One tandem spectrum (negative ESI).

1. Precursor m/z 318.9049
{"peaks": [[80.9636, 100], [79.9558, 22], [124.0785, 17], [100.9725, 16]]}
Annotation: Reads as inorganic or metal-containing ion. Estimated probability 0.65. Eluted at 0.9 min. Collision energy 40.

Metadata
Organism or sample type: Mus musculus
MS platform: Thermo Q Exactive Plus Orbitrap
Treatment: sham surgery (control)
Time: 8 weeks post-surgery
Genotype: Fgf21 floxed control (wild type)
Material: heart
Method: negative ion mode, reversed phase C18
This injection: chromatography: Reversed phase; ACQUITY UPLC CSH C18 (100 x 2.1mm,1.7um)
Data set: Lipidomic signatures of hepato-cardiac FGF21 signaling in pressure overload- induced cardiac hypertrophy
